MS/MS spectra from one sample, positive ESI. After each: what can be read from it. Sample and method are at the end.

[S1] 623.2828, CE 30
strong (>30%): 136.0759 [C8H10NO+] 146.0602 [C9H8NO+] 159.0918 [C10H11N2+] 188.0708 [C11H10NO2+] 205.0973 [C11H13N2O2+] 273.1236 [C15H17N2O3+] 301.1191 318.1448 [C16H20N3O4+] 588.2449 [C31H34N5O7+ (H2O + NH3 lost)]
medium (5-30%): 74.0601 [C3H8NO+] 245.1294 [C14H17N2O2+] 281.1288 [C17H17N2O2+] 306.1450 [C15H20N3O4+] 356.1609 [C19H22N3O4+] 374.1699 384.1564 [C20H22N3O5+] 402.1656 [C20H24N3O6+] 419.1929 [C20H27N4O6+]
Assignment: Best ion formula, uncertain: C31H39N6O8+. Observed at 125 s.

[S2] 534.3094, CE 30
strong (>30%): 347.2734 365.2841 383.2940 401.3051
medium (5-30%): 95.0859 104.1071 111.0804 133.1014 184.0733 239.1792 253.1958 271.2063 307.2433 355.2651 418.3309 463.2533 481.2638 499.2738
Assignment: By mass alone: 133.1014 C10H13+, 111.0804 C7H11O+, 104.1071 C5H14NO+, 95.0859 C7H11+. Commonly read as 104.1071 (choline), though other structures fit. Observed at 127 s.

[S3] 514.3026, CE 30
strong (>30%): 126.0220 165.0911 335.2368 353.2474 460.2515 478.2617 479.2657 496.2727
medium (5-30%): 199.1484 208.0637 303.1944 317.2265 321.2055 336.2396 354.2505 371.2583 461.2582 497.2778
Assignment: C26H45N2O6S+; most likely C26H41NO6S as [M+NH4]+. No structure assigned. Likely class: Steroids and steroid derivatives. What was isolated is the M+1 isotope of that ion. The spectrum may be mixed. Observed at 128 s.

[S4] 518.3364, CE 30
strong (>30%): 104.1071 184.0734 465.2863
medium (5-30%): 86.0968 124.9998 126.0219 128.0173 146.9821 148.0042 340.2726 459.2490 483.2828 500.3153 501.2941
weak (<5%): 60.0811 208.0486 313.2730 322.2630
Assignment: By mass alone: 104.1071 C5H14NO+, 86.0968 C5H12N+. Commonly read as 104.1071 (choline), though other structures fit. Observed at 128 s.

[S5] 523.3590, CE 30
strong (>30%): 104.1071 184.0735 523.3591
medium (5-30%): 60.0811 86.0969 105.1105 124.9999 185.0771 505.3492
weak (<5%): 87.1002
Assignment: Ion formula C26H53NO7P+; adduct and structure open. Likely class: Glycerophospholipids. What was isolated is the M+1 isotope of that ion. Observed at 129 s.

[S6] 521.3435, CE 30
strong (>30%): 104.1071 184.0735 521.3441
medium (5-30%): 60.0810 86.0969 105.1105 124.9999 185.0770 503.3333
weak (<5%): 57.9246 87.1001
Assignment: Probably LPC 18:2, C26H50NO7P, as [M+H]+. What was isolated is the M+1 isotope of that ion. Observed at 130 s.

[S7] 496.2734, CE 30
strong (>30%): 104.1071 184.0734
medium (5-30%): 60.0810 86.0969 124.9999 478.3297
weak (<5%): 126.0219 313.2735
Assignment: Candidate ion formulas, none certain: C26H42NO6S+ (score 0.57, explains 80%). The first would be C26H41NO6S as [M+H]+. Assuming C26H42NO6S+: assigned ions: 104.1071 C5H14NO+, 86.0969 C5H12N+, 60.0810 C3H10N+. The spectrum may be mixed. Observed at 130 s.

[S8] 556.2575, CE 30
strong (>30%): 75.0265 [C3H7S+] 151.0754 [C9H11O2+] 230.1574 [C12H24NOS+] 380.2253 [C21H34NO3S+ (C6H8O6 lost)]
medium (5-30%): 69.0699 [C5H9+] 92.0532 [C3H10NS+] 111.1170 [C8H15+] 139.1117 [C9H15O+] 191.1068 [C12H15O2+] 242.1573 [C13H24NOS+] 271.1698 [C18H23O2+] 362.2146 [C21H32NO2S+ (C6H10O7 lost)] 502.2989 520.3067
weak (<5%): 95.0861 126.0224 177.0909 [C11H13O2+] 289.1804 [C18H25O3+]
Assignment: C27H42NO9S+; most likely C27H41NO9S as [M+H]+. No structure assigned. Observed at 134 s.
Chance of each structure for C27H41NO9S [M+H]+: CSCCNC(=O)C(C)CCCC1(C)CCc2cc(OC3OC(C(=O)O)C(O)C(O)C3O)c(C)c(C)c2O1 (in silico): 16%; none of these: 84%

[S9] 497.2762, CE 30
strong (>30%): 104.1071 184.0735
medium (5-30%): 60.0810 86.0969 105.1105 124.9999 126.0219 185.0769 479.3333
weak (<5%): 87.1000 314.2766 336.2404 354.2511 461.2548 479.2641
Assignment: By mass alone: 104.1071 C5H14NO+, 86.0969 C5H12N+, 60.0810 C3H10N+. Commonly read as 104.1071 (choline), though other structures fit. The spectrum may be mixed. Observed at 135 s.

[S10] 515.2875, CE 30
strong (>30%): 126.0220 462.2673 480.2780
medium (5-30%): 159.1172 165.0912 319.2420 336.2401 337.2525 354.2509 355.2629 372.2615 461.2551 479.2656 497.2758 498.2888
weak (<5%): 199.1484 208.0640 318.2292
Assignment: Ion formula C26H44NO7S+; adduct and structure open. What was isolated is the M+1 isotope of that ion. The spectrum may be mixed. Observed at 135 s.

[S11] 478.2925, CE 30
strong (>30%): 126.0220 306.2790 [C20H36NO+ (C3H9O6P lost)] 335.2368 353.2473 460.2513
medium (5-30%): 81.0704 [C6H9+] 86.0969 [C5H12N+] 95.0858 [C7H11+] 145.1012 [C11H13+] 157.1012 [C12H13+] 159.1171 [C12H15+] 175.1115 [C12H15O+] 197.1318 [C15H17+] 208.0638 211.1482 [C16H19+] 229.1587 [C16H21O+] 317.2267 337.2735 [C21H37O3+ (C2H8NO4P lost)]
Assignment: Best ion formula, uncertain: C23H45NO7P+. The call may need more than this one scan. Observed at 137 s.

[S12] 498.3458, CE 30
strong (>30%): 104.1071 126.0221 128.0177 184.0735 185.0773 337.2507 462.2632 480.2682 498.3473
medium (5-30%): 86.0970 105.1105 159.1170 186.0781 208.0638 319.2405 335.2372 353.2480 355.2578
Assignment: Best ion formula, uncertain: C24H51NO7P+. What was isolated is the M+2 isotope of that ion. The spectrum may be mixed. Observed at 140 s.

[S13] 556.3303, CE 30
strong (>30%): 75.0265 [C3H7S+] 151.0755 [C9H11O2+] 230.1574 [C12H24NOS+] 380.2256 [C21H34NO3S+ (C8H16O4 lost)] 502.2991 [C29H44NO4S+ (3 H2O lost)]
medium (5-30%): 86.0967 [C5H12N+] 92.0532 [C3H10NS+] 111.1168 [C8H15+] 126.0220 [C2H8NO3S+] 139.1117 [C9H15O+] 191.1067 [C12H15O2+] 213.1623 242.1572 [C13H24NOS+] 271.1703 [C18H23O2+] 362.2147 [C21H32NO2S+ (C8H18O5 lost)] 377.2831 395.2949 [C27H39O2+ (C2H11NO5S lost)] 520.3087 [C29H46NO5S+ (2 H2O lost)]
Assignment: C29H50NO7S+; most likely C29H49NO7S as [M+H]+. No structure assigned. The spectrum may be mixed. Observed at 141 s.

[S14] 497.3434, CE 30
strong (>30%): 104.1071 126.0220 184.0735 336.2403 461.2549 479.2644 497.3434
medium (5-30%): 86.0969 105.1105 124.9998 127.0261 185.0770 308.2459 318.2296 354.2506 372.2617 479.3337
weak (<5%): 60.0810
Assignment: Ion formula C24H51NO7P+; adduct and structure open. What was isolated is the M+1 isotope of that ion. Observed at 141 s.

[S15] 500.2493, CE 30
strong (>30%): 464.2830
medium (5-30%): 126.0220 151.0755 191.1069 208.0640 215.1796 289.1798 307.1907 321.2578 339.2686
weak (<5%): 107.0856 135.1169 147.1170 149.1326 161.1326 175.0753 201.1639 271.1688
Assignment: Ion formula C24H38NO10+; adduct and structure open. This scan alone may not settle the call. Much of the strong signal is not assigned to this ion. The spectrum may be mixed. Observed at 142 s.

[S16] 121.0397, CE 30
strong (>30%): 93.0451 [C5H5N2+ (CO lost)] 121.0397 [C6H5N2O+ (precursor)]
weak (<5%): 66.0339 [C4H4N+ (C2HNO lost)]
Assignment: C6H5N2O+; most likely C6H4N2O as [M+H]+. No structure assigned. Observed at 144 s.

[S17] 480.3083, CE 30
strong (>30%): 126.0221 337.2524 462.2670
medium (5-30%): 62.0603 [C2H8NO+] 81.0705 [C6H9+] 104.1071 [C5H14NO+] 147.1168 [C11H15+] 159.1171 [C12H15+] 161.1326 [C12H17+] 185.1324 [C14H17+] 199.1482 [C15H19+] 208.0641 209.1329 [C16H17+] 213.1640 [C16H21+] 227.1434 [C16H19O+] 319.2421 339.2897 [C21H39O3+ (C2H8NO4P lost)] 355.2594
Assignment: Ion formula C23H47NO7P+; adduct and structure open. Likely class: Glycerophospholipids. The spectrum may be mixed. Observed at 145 s.

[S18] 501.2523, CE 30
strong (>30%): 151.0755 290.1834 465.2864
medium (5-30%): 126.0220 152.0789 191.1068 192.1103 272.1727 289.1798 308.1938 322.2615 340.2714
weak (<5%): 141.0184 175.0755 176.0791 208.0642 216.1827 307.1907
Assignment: Ion formula C24H38NO10+; adduct and structure open. What was isolated is the M+1 isotope of that ion. The spectrum may be mixed. Observed at 146 s.

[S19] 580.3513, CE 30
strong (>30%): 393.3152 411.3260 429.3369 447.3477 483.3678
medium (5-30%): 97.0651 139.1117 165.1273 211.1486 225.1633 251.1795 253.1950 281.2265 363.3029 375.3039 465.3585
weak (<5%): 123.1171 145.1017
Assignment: C28H54NO9S+; most likely C28H50O9S as [M+NH4]+. No structure assigned. Observed at 146 s.

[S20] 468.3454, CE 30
strong (>30%): 62.0603 [C2H8NO+] 104.1071 [C5H14NO+] 184.0735 [C5H15NO4P+] 325.2530 450.2664
medium (5-30%): 57.0702 [C4H9+] 71.0856 [C5H11+] 75.0442 [C3H7O2+] 86.0969 [C5H12N+] 98.9846 [H4O4P+] 121.1014 [C9H13+] 126.0219 175.1488 [C13H19+] 201.1641 [C15H21+] 283.2418 307.2410 327.2891 [C20H39O3+ (C3H12NO3P lost)] 425.3028 [C21H46O6P+ (C2H5N lost)]
Assignment: Best ion formula, uncertain: C23H51NO6P+. The call may need more than this one scan. Observed at 147 s.

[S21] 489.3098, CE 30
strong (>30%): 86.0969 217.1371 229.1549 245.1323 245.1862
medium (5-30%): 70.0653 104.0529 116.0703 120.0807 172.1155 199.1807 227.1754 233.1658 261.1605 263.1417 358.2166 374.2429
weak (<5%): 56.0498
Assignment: By mass alone: 120.0807 C8H10N+, 116.0703 C5H10NO2+, 86.0969 C5H12N+, 70.0653 C4H8N+. Commonly read as 86.0969 (leucine or isoleucine immonium), 70.0653 (proline immonium), though other structures fit. Observed at 148 s.

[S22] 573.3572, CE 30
strong (>30%): 502.2993 [C29H44NO4S+ (H9NO3 lost)] 520.3087 [C29H46NO5S+ (2 H2O + NH3 lost)]
medium (5-30%): 78.9907 81.0703 [C6H9+] 85.8867 126.0222 [C2H8NO3S+] 173.9363 209.7645 253.1956 [C19H25+] 377.2833 397.3083 501.2812 520.3879 537.3029 565.3958
Assignment: Best ion formula, uncertain: C29H53N2O7S+. This ion alone may not settle the call. Observed at 149 s.

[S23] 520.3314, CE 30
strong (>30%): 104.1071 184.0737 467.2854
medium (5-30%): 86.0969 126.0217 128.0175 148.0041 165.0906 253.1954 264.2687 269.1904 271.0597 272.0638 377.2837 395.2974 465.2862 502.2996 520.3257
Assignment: By mass alone: 104.1071 C5H14NO+, 86.0969 C5H12N+. Commonly read as 104.1071 (choline), though other structures fit. Observed at 151 s.

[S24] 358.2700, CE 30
strong (>30%): 86.0969 [C5H12N+] 199.1806 [C11H23N2O+ (C7H13NO3 lost)] 227.1755 [C12H23N2O2+ (C6H13NO2 lost)]
medium (5-30%): 116.0705 [C5H10NO2+] 245.1862 [C12H25N2O3+ (C6H11NO lost)]
weak (<5%): 132.1019
Assignment: C18H36N3O4+; most likely C18H35N3O4 as [M+H]+. No structure assigned. Observed at 151 s.
Chance of each structure for C18H35N3O4 [M+H]+: Leu-leu-leu, CC(C)CC(N)C(=O)NC(CC(C)C)C(=O)NC(CC(C)C)C(=O)O: 15%; Ile-Ile-Ile, CCC(C)C(N)C(=O)NC(C(=O)NC(C(=O)O)C(C)CC)C(C)CC: 4%; none of these: 81%

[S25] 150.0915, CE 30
strong (>30%): 150.0914 [C9H12NO+ (precursor)]
medium (5-30%): 86.0605 [C4H8NO+ (C5H4 lost)]
weak (<5%): 90.0373 94.0653 [C6H8N+ (C3H4O lost)] 104.0529 122.0599 [C7H8NO+ (C2H4 lost)]
Assignment: Best ion formula, uncertain: C9H12NO+. Observed at 152 s.

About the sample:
Mass spectrometer: Thermo Q Exactive HF hybrid Orbitrap
This injection: run type: pooled QC; material: Feces; chromatography: HILIC; XBridge BEH Amide (100 x 2.1mm,2.5um)
Study: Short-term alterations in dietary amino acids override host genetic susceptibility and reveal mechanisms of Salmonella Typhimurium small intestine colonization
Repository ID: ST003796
